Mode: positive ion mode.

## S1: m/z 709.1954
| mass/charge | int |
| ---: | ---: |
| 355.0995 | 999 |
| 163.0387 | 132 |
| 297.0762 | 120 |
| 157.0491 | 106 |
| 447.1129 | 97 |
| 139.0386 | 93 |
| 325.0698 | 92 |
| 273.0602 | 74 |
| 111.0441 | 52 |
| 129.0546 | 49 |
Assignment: Best ion formula, uncertain: C32H37O18+. It comes off at 2.7 min.

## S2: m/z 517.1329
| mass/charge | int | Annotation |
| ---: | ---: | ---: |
| 297.0754 | 999 | C17H13O5+ |
| 325.0702 | 571 | C18H13O6+ |
| 163.0388 | 567 | C9H7O3+ |
| 273.0606 | 403 | C11H13O8+ |
| 279.0652 | 385 | C17H11O4+ |
| 269.0805 | 256 | C16H13O4+ |
| 307.0596 | 192 | C18H11O5+ |
| 499.1225 | 189 | C25H23O11+ |
| 111.0443 | 154 | C6H7O2+ |
| 227.0548 | 151 | C10H11O6+ |
Assignment: Tentatively Isochlorogenic acid A, O=C(C=Cc1ccc(O)c(O)c1)OC1CC(O)(C(=O)O)CC(OC(=O)C=Cc2ccc(O)c(O)c2)C1O or a related isomer (C25H24O12, [M+H]+). Estimated probability 0.57. It comes off at 3.1 min.

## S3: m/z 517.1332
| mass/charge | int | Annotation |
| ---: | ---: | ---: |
| 297.0757 | 999 | C17H13O5+ |
| 163.0388 | 681 | C9H7O3+ |
| 325.0707 | 614 | C18H13O6+ |
| 273.0603 | 413 | C11H13O8+ |
| 279.0652 | 327 | C17H11O4+ |
| 269.0808 | 231 | C16H13O4+ |
| 111.0443 | 194 | C6H7O2+ |
| 307.0604 | 194 | C18H11O5+ |
| 499.1230 | 187 | C25H23O11+ |
| 227.0547 | 125 | C10H11O6+ |
Assignment: Tentatively Isochlorogenic acid A, O=C(C=Cc1ccc(O)c(O)c1)OC1CC(O)(C(=O)O)CC(OC(=O)C=Cc2ccc(O)c(O)c2)C1O or a related isomer (C25H24O12, [M+H]+). Estimated probability 0.57. It comes off at 3.1 min.

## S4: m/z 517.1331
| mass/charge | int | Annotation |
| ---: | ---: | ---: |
| 163.0388 | 999 | C9H7O3+ |
| 297.0754 | 323 | C17H13O5+ |
| 325.0701 | 250 | C18H13O6+ |
| 279.0650 | 131 | C17H11O4+ |
| 273.0603 | 121 | C11H13O8+ |
| 269.0810 | 82 | C16H13O4+ |
| 307.0600 | 75 | C18H11O5+ |
| 499.1232 | 59 | C25H23O11+ |
| 111.0443 | 51 | C6H7O2+ |
| 129.0545 | 51 | C6H9O3+ |
Assignment: Tentatively Isochlorogenic acid A, O=C(C=Cc1ccc(O)c(O)c1)OC1CC(O)(C(=O)O)CC(OC(=O)C=Cc2ccc(O)c(O)c2)C1O or a related isomer (C25H24O12, [M+H]+). Estimated probability 0.57. It comes off at 3.2 min.

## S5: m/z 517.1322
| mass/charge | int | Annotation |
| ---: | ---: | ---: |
| 297.0753 | 999 | C17H13O5+ |
| 163.0388 | 929 | C9H7O3+ |
| 325.0695 | 711 |  |
| 273.0604 | 525 | C11H13O8+ |
| 279.0641 | 362 |  |
| 269.0800 | 280 | C16H13O4+ |
| 307.0593 | 268 | C18H11O5+ |
| 227.0550 | 223 | C10H11O6+ |
| 111.0446 | 216 | C6H7O2+ |
| 499.1278 | 202 |  |
Assignment: Tentatively Isochlorogenic acid A, O=C(C=Cc1ccc(O)c(O)c1)OC1CC(O)(C(=O)O)CC(OC(=O)C=Cc2ccc(O)c(O)c2)C1O or a related isomer (C25H24O12, [M+H]+). Estimated probability 0.57. It comes off at 2.8 min.

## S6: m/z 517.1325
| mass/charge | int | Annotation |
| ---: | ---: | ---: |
| 297.0756 | 999 | C17H13O5+ |
| 325.0705 | 748 | C18H13O6+ |
| 163.0389 | 642 | C9H7O3+ |
| 273.0600 | 405 | C11H13O8+ |
| 279.0647 | 376 | C17H11O4+ |
| 269.0800 | 327 | C16H13O4+ |
| 307.0604 | 253 | C18H11O5+ |
| 111.0443 | 221 | C6H7O2+ |
| 499.1234 | 197 | C25H23O11+ |
| 129.0547 | 162 | C6H9O3+ |
Assignment: Tentatively Isochlorogenic acid A, O=C(C=Cc1ccc(O)c(O)c1)OC1CC(O)(C(=O)O)CC(OC(=O)C=Cc2ccc(O)c(O)c2)C1O or a related isomer (C25H24O12, [M+H]+). Estimated probability 0.57. It comes off at 3.0 min.

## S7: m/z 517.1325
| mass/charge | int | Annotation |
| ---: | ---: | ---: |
| 297.0755 | 999 | C17H13O5+ |
| 325.0703 | 688 | C18H13O6+ |
| 163.0388 | 510 | C9H7O3+ |
| 273.0604 | 386 | C11H13O8+ |
| 279.0651 | 317 | C17H11O4+ |
| 269.0803 | 257 | C16H13O4+ |
| 307.0590 | 215 |  |
| 499.1227 | 196 | C25H23O11+ |
| 111.0444 | 173 | C6H7O2+ |
| 227.0542 | 132 | C10H11O6+ |
Assignment: Tentatively Isochlorogenic acid A, O=C(C=Cc1ccc(O)c(O)c1)OC1CC(O)(C(=O)O)CC(OC(=O)C=Cc2ccc(O)c(O)c2)C1O or a related isomer (C25H24O12, [M+H]+). Estimated probability 0.57. It comes off at 3.0 min.

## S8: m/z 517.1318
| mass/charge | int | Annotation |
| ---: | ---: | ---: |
| 163.0388 | 999 | C9H7O3+ |
| 297.0754 | 815 | C17H13O5+ |
| 325.0699 | 619 | C18H13O6+ |
| 273.0600 | 420 | C11H13O8+ |
| 499.1224 | 252 | C25H23O11+ |
| 279.0652 | 178 | C17H11O4+ |
| 129.0548 | 132 | C6H9O3+ |
| 269.0809 | 127 | C16H13O4+ |
| 227.0541 | 125 |  |
| 307.0591 | 114 | C18H11O5+ |
Assignment: Tentatively Isochlorogenic acid A, O=C(C=Cc1ccc(O)c(O)c1)OC1CC(O)(C(=O)O)CC(OC(=O)C=Cc2ccc(O)c(O)c2)C1O or a related isomer (C25H24O12, [M+H]+). Estimated probability 0.56. It comes off at 2.8 min.

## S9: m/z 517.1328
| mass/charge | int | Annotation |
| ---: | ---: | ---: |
| 297.0754 | 999 | C17H13O5+ |
| 325.0702 | 600 | C18H13O6+ |
| 163.0388 | 526 | C9H7O3+ |
| 273.0603 | 402 | C11H13O8+ |
| 279.0649 | 370 | C17H11O4+ |
| 269.0802 | 285 | C16H13O4+ |
| 307.0597 | 219 | C18H11O5+ |
| 111.0441 | 183 | C6H7O2+ |
| 227.0544 | 169 | C10H11O6+ |
| 129.0546 | 143 | C6H9O3+ |
Assignment: Tentatively Isochlorogenic acid A, O=C(C=Cc1ccc(O)c(O)c1)OC1CC(O)(C(=O)O)CC(OC(=O)C=Cc2ccc(O)c(O)c2)C1O or a related isomer (C25H24O12, [M+H]+). Estimated probability 0.57. It comes off at 3.1 min.

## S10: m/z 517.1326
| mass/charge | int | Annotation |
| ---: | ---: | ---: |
| 297.0754 | 999 | C17H13O5+ |
| 163.0388 | 721 | C9H7O3+ |
| 325.0698 | 604 | C18H13O6+ |
| 273.0598 | 454 | C11H13O8+ |
| 279.0654 | 337 | C17H11O4+ |
| 269.0806 | 217 | C16H13O4+ |
| 111.0444 | 210 | C6H7O2+ |
| 307.0594 | 207 | C18H11O5+ |
| 499.1200 | 200 |  |
| 129.0546 | 183 | C6H9O3+ |
Assignment: Tentatively Isochlorogenic acid A, O=C(C=Cc1ccc(O)c(O)c1)OC1CC(O)(C(=O)O)CC(OC(=O)C=Cc2ccc(O)c(O)c2)C1O or a related isomer (C25H24O12, [M+H]+). Estimated probability 0.57. It comes off at 2.6 min.

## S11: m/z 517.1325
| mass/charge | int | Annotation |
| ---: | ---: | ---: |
| 297.0753 | 999 | C17H13O5+ |
| 163.0388 | 620 | C9H7O3+ |
| 325.0704 | 574 | C18H13O6+ |
| 273.0602 | 403 | C11H13O8+ |
| 279.0646 | 322 | C17H11O4+ |
| 269.0807 | 255 | C16H13O4+ |
| 307.0592 | 176 | C18H11O5+ |
| 129.0548 | 172 | C6H9O3+ |
| 111.0444 | 158 | C6H7O2+ |
| 499.1217 | 144 |  |
Assignment: Tentatively Isochlorogenic acid A, O=C(C=Cc1ccc(O)c(O)c1)OC1CC(O)(C(=O)O)CC(OC(=O)C=Cc2ccc(O)c(O)c2)C1O or a related isomer (C25H24O12, [M+H]+). Estimated probability 0.57. It comes off at 3.0 min.

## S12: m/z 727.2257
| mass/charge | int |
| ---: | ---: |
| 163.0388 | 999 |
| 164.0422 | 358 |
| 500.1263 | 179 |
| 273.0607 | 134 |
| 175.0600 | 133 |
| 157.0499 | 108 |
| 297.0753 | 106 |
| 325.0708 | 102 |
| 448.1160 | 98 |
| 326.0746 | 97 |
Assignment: Likely formula C32H36O18 ([M+NH4]+, ion C32H40NO18+). The selected precursor is its M+1 isotope peak. Estimated probability 0.92. It comes off at 3.1 min.

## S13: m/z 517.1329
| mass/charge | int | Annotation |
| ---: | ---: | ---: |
| 297.0755 | 999 | C17H13O5+ |
| 325.0701 | 695 | C18H13O6+ |
| 163.0388 | 596 | C9H7O3+ |
| 273.0601 | 512 | C11H13O8+ |
| 279.0651 | 348 | C17H11O4+ |
| 269.0807 | 270 | C16H13O4+ |
| 307.0604 | 221 | C18H11O5+ |
| 111.0441 | 185 | C6H7O2+ |
| 499.1227 | 178 | C25H23O11+ |
| 227.0542 | 173 |  |
Assignment: Tentatively Isochlorogenic acid A, O=C(C=Cc1ccc(O)c(O)c1)OC1CC(O)(C(=O)O)CC(OC(=O)C=Cc2ccc(O)c(O)c2)C1O or a related isomer (C25H24O12, [M+H]+). Estimated probability 0.57. It comes off at 3.0 min.

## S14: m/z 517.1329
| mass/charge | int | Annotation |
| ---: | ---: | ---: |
| 297.0755 | 999 | C17H13O5+ |
| 163.0388 | 664 | C9H7O3+ |
| 325.0704 | 645 | C18H13O6+ |
| 273.0602 | 522 | C11H13O8+ |
| 279.0649 | 332 | C17H11O4+ |
| 269.0804 | 307 | C16H13O4+ |
| 307.0580 | 200 |  |
| 499.1216 | 195 |  |
| 111.0444 | 189 | C6H7O2+ |
| 227.0540 | 177 |  |
Assignment: Tentatively Isochlorogenic acid A, O=C(C=Cc1ccc(O)c(O)c1)OC1CC(O)(C(=O)O)CC(OC(=O)C=Cc2ccc(O)c(O)c2)C1O or a related isomer (C25H24O12, [M+H]+). Estimated probability 0.57. It comes off at 2.9 min.

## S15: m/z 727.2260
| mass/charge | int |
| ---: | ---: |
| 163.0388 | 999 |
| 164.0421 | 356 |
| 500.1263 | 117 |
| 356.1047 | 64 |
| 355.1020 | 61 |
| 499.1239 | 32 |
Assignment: Likely formula C32H36O18 ([M+NH4]+, ion C32H40NO18+). The selected precursor is its M+1 isotope peak. Estimated probability 0.92. It comes off at 3.2 min.

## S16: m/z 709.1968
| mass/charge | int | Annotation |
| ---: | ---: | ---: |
| 163.0388 | 999 | C9H7O3+ |
| 325.0699 | 336 | C18H13O6+ |
| 297.0754 | 331 | C17H13O5+ |
| 447.1135 | 330 | C18H23O13+ |
| 157.0494 | 250 | C7H9O4+ |
| 499.1224 | 214 | C25H23O11+ |
| 139.0382 | 191 | C7H7O3+ |
| 175.0592 | 169 |  |
| 111.0448 | 155 | C6H7O2+ |
| 273.0599 | 147 | C11H13O8+ |
Assignment: Tentatively O=C(OC1CC(O)(C(=O)O)CC(O)C1O)C1C(C(=O)OC2CC(O)(C(=O)O)CC(O)C2O)C(c2ccc(O)c(O)c2)C1c1ccc(O)c(O)c1 or a related isomer (C32H36O18, [M+H]+). Estimated probability 0.51. It comes off at 3.1 min.
Structure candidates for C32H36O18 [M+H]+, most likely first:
  O=C(OC1CC(O)(C(=O)O)CC(O)C1O)C1C(C(=O)OC2CC(O)(C(=O)O)CC(O)C2O)C(c2ccc(O)c(O)c2)C1c1ccc(O)c(O)c1: 15%
  something else: 85%

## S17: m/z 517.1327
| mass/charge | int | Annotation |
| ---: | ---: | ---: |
| 297.0757 | 999 | C17H13O5+ |
| 325.0705 | 674 | C18H13O6+ |
| 163.0388 | 624 | C9H7O3+ |
| 273.0601 | 390 | C11H13O8+ |
| 279.0649 | 379 | C17H11O4+ |
| 269.0804 | 270 | C16H13O4+ |
| 307.0601 | 208 | C18H11O5+ |
| 111.0441 | 185 | C6H7O2+ |
| 499.1222 | 178 | C25H23O11+ |
| 227.0545 | 149 | C10H11O6+ |
Assignment: Tentatively Isochlorogenic acid A, O=C(C=Cc1ccc(O)c(O)c1)OC1CC(O)(C(=O)O)CC(OC(=O)C=Cc2ccc(O)c(O)c2)C1O or a related isomer (C25H24O12, [M+H]+). Estimated probability 0.57. It comes off at 3.1 min.

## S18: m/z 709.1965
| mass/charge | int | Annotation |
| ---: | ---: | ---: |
| 163.0388 | 999 | C9H7O3+ |
| 325.0702 | 202 | C18H13O6+ |
| 297.0754 | 202 | C17H13O5+ |
| 447.1124 | 134 | C18H23O13+ |
| 139.0388 | 130 | C7H7O3+ |
| 157.0494 | 121 | C7H9O4+ |
| 273.0607 | 111 | C11H13O8+ |
| 175.0598 | 110 | C7H11O5+ |
| 499.1226 | 106 | C25H23O11+ |
| 111.0439 | 74 | C6H7O2+ |
Assignment: Tentatively O=C(OC1CC(O)(C(=O)O)CC(O)C1O)C1C(C(=O)OC2CC(O)(C(=O)O)CC(O)C2O)C(c2ccc(O)c(O)c2)C1c1ccc(O)c(O)c1 or a related isomer (C32H36O18, [M+H]+). Estimated probability 0.51. It comes off at 3.1 min.
Structure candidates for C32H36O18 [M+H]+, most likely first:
  O=C(OC1CC(O)(C(=O)O)CC(O)C1O)C1C(C(=O)OC2CC(O)(C(=O)O)CC(O)C2O)C(c2ccc(O)c(O)c2)C1c1ccc(O)c(O)c1: 15%
  something else: 85%

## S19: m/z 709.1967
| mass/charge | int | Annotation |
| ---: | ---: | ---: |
| 355.0994 | 999 |  |
| 163.0389 | 370 | C9H7O3+ |
| 297.0758 | 317 | C17H13O5+ |
| 447.1148 | 281 | C18H23O13+ |
| 325.0700 | 267 | C18H13O6+ |
| 273.0597 | 244 | C11H13O8+ |
| 157.0495 | 200 | C7H9O4+ |
| 139.0391 | 187 | C7H7O3+ |
| 129.0546 | 170 | C6H9O3+ |
| 111.0443 | 142 | C6H7O2+ |
Assignment: Composition C32H37O18+; not identified further. Estimated probability 0.95. It comes off at 2.6 min.

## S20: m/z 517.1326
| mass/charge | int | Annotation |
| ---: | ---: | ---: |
| 297.0755 | 999 | C17H13O5+ |
| 325.0703 | 684 | C18H13O6+ |
| 163.0387 | 580 | C9H7O3+ |
| 273.0601 | 481 | C11H13O8+ |
| 279.0653 | 321 | C17H11O4+ |
| 269.0809 | 238 | C16H13O4+ |
| 307.0596 | 192 | C18H11O5+ |
| 111.0444 | 159 | C6H7O2+ |
| 227.0541 | 137 |  |
| 499.1228 | 124 | C25H23O11+ |
Assignment: Tentatively Isochlorogenic acid A, O=C(C=Cc1ccc(O)c(O)c1)OC1CC(O)(C(=O)O)CC(OC(=O)C=Cc2ccc(O)c(O)c2)C1O or a related isomer (C25H24O12, [M+H]+). Estimated probability 0.57. It comes off at 2.9 min.

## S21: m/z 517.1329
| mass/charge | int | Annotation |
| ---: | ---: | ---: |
| 297.0754 | 999 | C17H13O5+ |
| 325.0705 | 737 | C18H13O6+ |
| 163.0388 | 532 | C9H7O3+ |
| 273.0605 | 476 | C11H13O8+ |
| 279.0655 | 352 | C17H11O4+ |
| 269.0808 | 307 | C16H13O4+ |
| 111.0442 | 230 | C6H7O2+ |
| 307.0603 | 210 | C18H11O5+ |
| 227.0550 | 201 | C10H11O6+ |
| 499.1234 | 163 | C25H23O11+ |
Assignment: Tentatively Isochlorogenic acid A, O=C(C=Cc1ccc(O)c(O)c1)OC1CC(O)(C(=O)O)CC(OC(=O)C=Cc2ccc(O)c(O)c2)C1O or a related isomer (C25H24O12, [M+H]+). Estimated probability 0.57. It comes off at 2.8 min.

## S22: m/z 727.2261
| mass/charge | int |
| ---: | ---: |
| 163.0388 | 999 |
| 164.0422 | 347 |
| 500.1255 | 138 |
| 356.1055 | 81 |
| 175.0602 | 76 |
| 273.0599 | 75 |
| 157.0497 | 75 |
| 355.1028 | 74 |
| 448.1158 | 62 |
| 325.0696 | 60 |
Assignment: Likely formula C32H36O18 ([M+NH4]+, ion C32H40NO18+). The selected precursor is its M+1 isotope peak. Estimated probability 0.92. It comes off at 3.1 min.

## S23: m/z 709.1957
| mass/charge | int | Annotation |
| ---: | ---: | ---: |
| 355.0996 | 999 |  |
| 163.0388 | 219 | C9H7O3+ |
| 447.1134 | 190 | C18H23O13+ |
| 297.0756 | 185 | C17H13O5+ |
| 325.0697 | 145 | C18H13O6+ |
| 273.0608 | 132 | C11H13O8+ |
| 157.0499 | 127 | C7H9O4+ |
| 139.0387 | 124 | C7H7O3+ |
| 111.0443 | 114 | C6H7O2+ |
| 129.0545 | 109 | C6H9O3+ |
Assignment: Best ion formula, uncertain: C32H37O18+. Estimated probability 0.51. It comes off at 2.6 min.

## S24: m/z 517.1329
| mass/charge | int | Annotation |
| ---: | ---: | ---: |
| 297.0753 | 999 | C17H13O5+ |
| 273.0602 | 622 | C11H13O8+ |
| 325.0699 | 614 | C18H13O6+ |
| 163.0390 | 581 | C9H7O3+ |
| 279.0647 | 343 | C17H11O4+ |
| 269.0803 | 251 | C16H13O4+ |
| 227.0544 | 234 | C10H11O6+ |
| 307.0593 | 210 | C18H11O5+ |
| 499.1238 | 188 | C25H23O11+ |
| 111.0441 | 160 | C6H7O2+ |
Assignment: Tentatively Isochlorogenic acid A, O=C(C=Cc1ccc(O)c(O)c1)OC1CC(O)(C(=O)O)CC(OC(=O)C=Cc2ccc(O)c(O)c2)C1O or a related isomer (C25H24O12, [M+H]+). Estimated probability 0.57. It comes off at 2.8 min.

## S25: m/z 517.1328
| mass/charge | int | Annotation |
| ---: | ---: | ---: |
| 297.0754 | 999 | C17H13O5+ |
| 325.0703 | 715 | C18H13O6+ |
| 163.0389 | 691 | C9H7O3+ |
| 273.0605 | 380 | C11H13O8+ |
| 279.0649 | 370 | C17H11O4+ |
| 269.0808 | 273 | C16H13O4+ |
| 307.0601 | 219 | C18H11O5+ |
| 111.0443 | 181 | C6H7O2+ |
| 129.0549 | 167 | C6H9O3+ |
| 499.1237 | 166 | C25H23O11+ |
Assignment: Tentatively Isochlorogenic acid A, O=C(C=Cc1ccc(O)c(O)c1)OC1CC(O)(C(=O)O)CC(OC(=O)C=Cc2ccc(O)c(O)c2)C1O or a related isomer (C25H24O12, [M+H]+). Estimated probability 0.57. It comes off at 3.1 min.

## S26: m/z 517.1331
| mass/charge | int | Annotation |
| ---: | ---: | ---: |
| 297.0757 | 999 | C17H13O5+ |
| 325.0705 | 717 | C18H13O6+ |
| 273.0604 | 498 | C11H13O8+ |
| 163.0389 | 432 | C9H7O3+ |
| 279.0649 | 344 | C17H11O4+ |
| 269.0813 | 240 | C16H13O4+ |
| 111.0443 | 236 | C6H7O2+ |
| 499.1214 | 185 |  |
| 307.0602 | 163 | C18H11O5+ |
| 129.0547 | 153 | C6H9O3+ |
Assignment: Tentatively Isochlorogenic acid A, O=C(C=Cc1ccc(O)c(O)c1)OC1CC(O)(C(=O)O)CC(OC(=O)C=Cc2ccc(O)c(O)c2)C1O or a related isomer (C25H24O12, [M+H]+). Estimated probability 0.57. It comes off at 2.9 min.

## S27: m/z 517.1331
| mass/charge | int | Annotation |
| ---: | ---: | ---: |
| 297.0754 | 999 | C17H13O5+ |
| 325.0703 | 673 | C18H13O6+ |
| 273.0602 | 443 | C11H13O8+ |
| 163.0388 | 380 | C9H7O3+ |
| 279.0647 | 319 | C17H11O4+ |
| 269.0802 | 266 | C16H13O4+ |
| 307.0588 | 187 |  |
| 227.0552 | 167 | C10H11O6+ |
| 499.1232 | 157 | C25H23O11+ |
| 111.0443 | 151 | C6H7O2+ |
Assignment: Tentatively Isochlorogenic acid A, O=C(C=Cc1ccc(O)c(O)c1)OC1CC(O)(C(=O)O)CC(OC(=O)C=Cc2ccc(O)c(O)c2)C1O or a related isomer (C25H24O12, [M+H]+). Estimated probability 0.57. It comes off at 2.9 min.

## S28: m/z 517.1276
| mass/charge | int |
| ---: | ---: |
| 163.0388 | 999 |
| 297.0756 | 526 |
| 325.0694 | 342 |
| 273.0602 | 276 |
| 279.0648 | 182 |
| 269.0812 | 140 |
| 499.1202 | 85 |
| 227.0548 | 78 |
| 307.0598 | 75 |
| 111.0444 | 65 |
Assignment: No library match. Formula candidates: C24H25N2O9S+, score 0.37. Low-mass fragments fit 111.0444 C6H7O2+. It comes off at 2.7 min.

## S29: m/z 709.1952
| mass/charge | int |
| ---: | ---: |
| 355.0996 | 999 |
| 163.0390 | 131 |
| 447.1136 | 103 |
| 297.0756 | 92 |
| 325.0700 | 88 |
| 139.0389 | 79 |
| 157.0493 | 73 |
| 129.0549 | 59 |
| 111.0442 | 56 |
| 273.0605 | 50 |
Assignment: Best ion formula, uncertain: C32H37O18+. It comes off at 2.7 min.

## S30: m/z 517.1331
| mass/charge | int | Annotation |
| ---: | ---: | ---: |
| 297.0753 | 999 | C17H13O5+ |
| 325.0708 | 635 | C18H13O6+ |
| 273.0604 | 415 | C11H13O8+ |
| 163.0389 | 385 | C9H7O3+ |
| 269.0808 | 299 | C16H13O4+ |
| 279.0647 | 299 | C17H11O4+ |
| 307.0593 | 166 | C18H11O5+ |
| 499.1243 | 164 | C25H23O11+ |
| 111.0443 | 158 | C6H7O2+ |
| 227.0540 | 143 |  |
Assignment: Tentatively Isochlorogenic acid A, O=C(C=Cc1ccc(O)c(O)c1)OC1CC(O)(C(=O)O)CC(OC(=O)C=Cc2ccc(O)c(O)c2)C1O or a related isomer (C25H24O12, [M+H]+). Estimated probability 0.57. It comes off at 3.0 min.

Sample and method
Species: Vaccinium angustifolium
Mass spectrometer: Orbitrap Fusion
Run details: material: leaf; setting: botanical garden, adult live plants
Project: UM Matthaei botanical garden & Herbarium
Keywords: Plant peptides
